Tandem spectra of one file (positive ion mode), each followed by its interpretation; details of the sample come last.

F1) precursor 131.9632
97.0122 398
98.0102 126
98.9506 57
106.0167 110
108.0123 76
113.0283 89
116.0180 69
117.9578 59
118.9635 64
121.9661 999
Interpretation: Likely inorganic or metal-containing ion. This scan alone may not settle the call. tR 4.7 min.

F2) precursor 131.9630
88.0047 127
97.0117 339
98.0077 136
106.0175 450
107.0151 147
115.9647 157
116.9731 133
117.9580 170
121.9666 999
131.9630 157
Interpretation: Likely inorganic or metal-containing ion. This scan alone may not settle the call. tR 4.6 min.

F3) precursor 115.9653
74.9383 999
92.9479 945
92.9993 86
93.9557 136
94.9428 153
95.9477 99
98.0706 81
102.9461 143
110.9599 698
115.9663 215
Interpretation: Likely inorganic or metal-containing ion. tR 4.5 min.

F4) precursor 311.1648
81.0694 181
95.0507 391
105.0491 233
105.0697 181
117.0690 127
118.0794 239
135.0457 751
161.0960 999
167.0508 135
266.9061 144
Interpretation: [M+H]+ of C20H22O3; probably Avobenzone, COc1ccc(C(=O)CC(=O)c2ccc(C(C)(C)C)cc2)cc1 or a near isomer. Likely class: Linear 1,3-diarylpropanoids. tR 4.1 min.
Structure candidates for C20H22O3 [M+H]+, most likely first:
- Avobenzone, COc1ccc(C(=O)CC(=O)c2ccc(C(C)(C)C)cc2)cc1 32%
- something else 68%
Peak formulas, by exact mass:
- 81.0694 C6H9+
- 95.0507 C6H7O+
- 105.0697 C8H9+
- 117.0690 C9H9+
- 135.0457 C8H7O2+
- 161.0960 C11H13O+
- 167.0508 C12H7O+

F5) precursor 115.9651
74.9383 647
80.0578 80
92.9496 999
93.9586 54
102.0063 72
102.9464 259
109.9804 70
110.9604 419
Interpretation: Likely inorganic or metal-containing ion. tR 4.5 min.

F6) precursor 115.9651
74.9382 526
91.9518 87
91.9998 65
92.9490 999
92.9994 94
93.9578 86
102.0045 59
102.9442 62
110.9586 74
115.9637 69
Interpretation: Likely inorganic or metal-containing ion. tR 4.2 min.

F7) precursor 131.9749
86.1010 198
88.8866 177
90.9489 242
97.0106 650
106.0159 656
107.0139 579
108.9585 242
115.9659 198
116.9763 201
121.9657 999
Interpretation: Likely inorganic or metal-containing ion. tR 4.2 min.

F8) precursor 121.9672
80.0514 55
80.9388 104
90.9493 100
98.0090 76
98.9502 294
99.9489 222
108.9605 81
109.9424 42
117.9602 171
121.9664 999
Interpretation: Likely inorganic or metal-containing ion. tR 4.1 min.

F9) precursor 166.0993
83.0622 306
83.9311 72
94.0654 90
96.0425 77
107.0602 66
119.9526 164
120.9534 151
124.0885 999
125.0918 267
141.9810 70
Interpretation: Best ion formula, uncertain: C8H12N3O+. This scan alone may not settle the call. tR 4.5 min.

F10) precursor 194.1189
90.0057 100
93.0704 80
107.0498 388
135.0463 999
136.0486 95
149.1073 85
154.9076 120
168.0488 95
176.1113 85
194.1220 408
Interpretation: Ion formula C11H16NO2+; adduct and structure open. This scan alone may not settle the call. Some main peaks are unassigned, so the spectrum may be mixed. tR 4.1 min.

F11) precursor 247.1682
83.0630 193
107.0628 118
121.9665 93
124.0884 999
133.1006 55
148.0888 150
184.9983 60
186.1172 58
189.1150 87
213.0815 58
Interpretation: Ion formula C12H19N6+; adduct and structure open. This scan alone may not settle the call. tR 4.4 min.
Peak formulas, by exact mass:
- 124.0884 C6H10N3+
- 189.1150 C10H13N4+ (loss of C2H6N2)

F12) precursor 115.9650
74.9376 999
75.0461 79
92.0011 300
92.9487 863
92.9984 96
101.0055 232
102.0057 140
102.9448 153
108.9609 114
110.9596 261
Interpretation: Likely inorganic or metal-containing ion. tR 4.2 min.

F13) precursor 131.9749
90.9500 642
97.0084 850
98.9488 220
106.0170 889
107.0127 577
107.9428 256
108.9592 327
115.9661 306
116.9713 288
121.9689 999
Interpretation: Likely inorganic or metal-containing ion. tR 4.2 min.

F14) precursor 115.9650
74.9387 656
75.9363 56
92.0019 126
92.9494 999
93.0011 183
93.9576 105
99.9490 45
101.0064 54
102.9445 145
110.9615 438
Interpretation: Likely inorganic or metal-containing ion. tR 4.3 min.

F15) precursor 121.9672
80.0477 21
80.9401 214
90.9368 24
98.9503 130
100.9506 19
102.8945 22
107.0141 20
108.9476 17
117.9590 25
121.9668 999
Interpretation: Likely inorganic or metal-containing ion. tR 4.7 min.

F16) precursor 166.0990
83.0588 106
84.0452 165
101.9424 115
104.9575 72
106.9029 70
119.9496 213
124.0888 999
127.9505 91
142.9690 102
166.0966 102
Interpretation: Best ion formula, uncertain: C8H12N3O+. This scan alone may not settle the call. tR 4.5 min.

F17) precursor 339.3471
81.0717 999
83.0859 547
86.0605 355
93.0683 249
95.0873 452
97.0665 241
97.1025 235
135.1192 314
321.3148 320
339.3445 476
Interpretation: Best ion formula, uncertain: C22H44NO+. What was isolated is the M+1 isotope of that ion. tR 4.6 min.

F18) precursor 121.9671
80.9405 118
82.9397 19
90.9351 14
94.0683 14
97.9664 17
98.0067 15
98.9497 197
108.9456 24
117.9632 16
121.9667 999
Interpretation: Likely inorganic or metal-containing ion. tR 4.7 min.

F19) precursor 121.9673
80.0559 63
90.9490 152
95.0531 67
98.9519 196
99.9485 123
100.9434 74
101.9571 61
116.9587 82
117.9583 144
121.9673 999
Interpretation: Likely inorganic or metal-containing ion. This scan alone may not settle the call. tR 4.2 min.

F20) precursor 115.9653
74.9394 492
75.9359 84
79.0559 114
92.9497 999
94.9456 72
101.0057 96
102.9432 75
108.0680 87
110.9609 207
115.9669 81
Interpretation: Likely inorganic or metal-containing ion. tR 4.4 min.

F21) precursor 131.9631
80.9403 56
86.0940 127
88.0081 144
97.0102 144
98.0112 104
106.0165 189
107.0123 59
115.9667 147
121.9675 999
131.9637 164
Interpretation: Likely inorganic or metal-containing ion. This scan alone may not settle the call. tR 4.7 min.

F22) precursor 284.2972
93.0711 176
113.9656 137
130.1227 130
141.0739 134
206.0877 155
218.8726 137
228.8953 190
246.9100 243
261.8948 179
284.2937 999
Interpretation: Ion formula C18H38NO+; adduct and structure open. This scan alone may not settle the call. Some main peaks are unassigned, so the spectrum may be mixed. tR 4.4 min.

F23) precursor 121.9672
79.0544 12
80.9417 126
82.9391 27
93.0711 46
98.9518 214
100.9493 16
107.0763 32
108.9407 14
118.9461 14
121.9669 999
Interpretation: Likely inorganic or metal-containing ion. tR 4.7 min.

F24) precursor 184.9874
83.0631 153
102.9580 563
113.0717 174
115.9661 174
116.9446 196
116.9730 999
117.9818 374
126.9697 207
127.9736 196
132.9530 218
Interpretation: Likely inorganic or metal-containing ion. This scan alone may not settle the call. tR 4.1 min.

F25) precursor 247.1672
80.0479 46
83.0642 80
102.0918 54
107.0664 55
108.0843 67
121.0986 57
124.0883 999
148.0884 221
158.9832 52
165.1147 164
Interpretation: Ion formula C12H19N6+; adduct and structure open. This scan alone may not settle the call. tR 4.5 min.
Peak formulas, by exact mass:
- 80.0479 C5H6N+
- 124.0883 C6H10N3+
- 148.0884 C8H10N3+ (loss of C4H9N3)
- 165.1147 C8H13N4+ (loss of C4H6N2)

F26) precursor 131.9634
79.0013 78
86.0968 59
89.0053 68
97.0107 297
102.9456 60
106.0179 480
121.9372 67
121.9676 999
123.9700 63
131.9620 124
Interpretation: Likely inorganic or metal-containing ion. This scan alone may not settle the call. tR 4.7 min.

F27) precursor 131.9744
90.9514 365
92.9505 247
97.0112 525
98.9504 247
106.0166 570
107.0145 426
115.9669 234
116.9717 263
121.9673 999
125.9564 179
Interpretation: Likely inorganic or metal-containing ion. tR 4.3 min.

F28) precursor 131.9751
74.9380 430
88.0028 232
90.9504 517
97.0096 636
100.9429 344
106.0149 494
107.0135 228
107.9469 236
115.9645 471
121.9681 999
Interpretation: Likely inorganic or metal-containing ion. tR 4.2 min.

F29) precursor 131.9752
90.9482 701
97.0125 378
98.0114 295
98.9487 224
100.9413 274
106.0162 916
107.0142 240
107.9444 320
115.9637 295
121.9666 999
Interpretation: Likely inorganic or metal-containing ion. tR 4.1 min.

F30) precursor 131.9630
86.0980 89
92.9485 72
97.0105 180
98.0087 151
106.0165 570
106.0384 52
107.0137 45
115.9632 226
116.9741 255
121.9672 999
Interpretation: Likely inorganic or metal-containing ion. This scan alone may not settle the call. tR 4.6 min.

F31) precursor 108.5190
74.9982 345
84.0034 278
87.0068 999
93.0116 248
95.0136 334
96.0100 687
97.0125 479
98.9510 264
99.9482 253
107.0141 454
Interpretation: Unknown. tR 4.4 min.

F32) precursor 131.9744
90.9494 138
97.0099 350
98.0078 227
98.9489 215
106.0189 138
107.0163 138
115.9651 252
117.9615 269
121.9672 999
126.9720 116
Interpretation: Likely inorganic or metal-containing ion. This scan alone may not settle the call. tR 4.2 min.

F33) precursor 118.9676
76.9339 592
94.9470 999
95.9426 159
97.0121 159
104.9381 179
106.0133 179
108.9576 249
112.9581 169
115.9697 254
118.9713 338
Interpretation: Likely inorganic or metal-containing ion. This scan alone may not settle the call. tR 4.2 min.

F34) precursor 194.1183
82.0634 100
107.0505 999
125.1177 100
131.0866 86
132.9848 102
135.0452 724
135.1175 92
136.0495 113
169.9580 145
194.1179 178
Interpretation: Ion formula C11H16NO2+; adduct and structure open. This scan alone may not settle the call. tR 4.2 min.
Peak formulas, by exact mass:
- 107.0505 C7H7O+ (loss of C4H9NO)
- 131.0866 C10H11+ (loss of CH5NO2)
- 135.0452 C8H7O2+ (loss of C3H9N)
- 135.1175 C10H15+ (loss of CHNO2)
- 194.1179 C11H16NO2+ (precursor)

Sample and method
Organisms in the study include: Mus musculus, Trypanosoma cruzi
Mass spectrometer: maXis
Project: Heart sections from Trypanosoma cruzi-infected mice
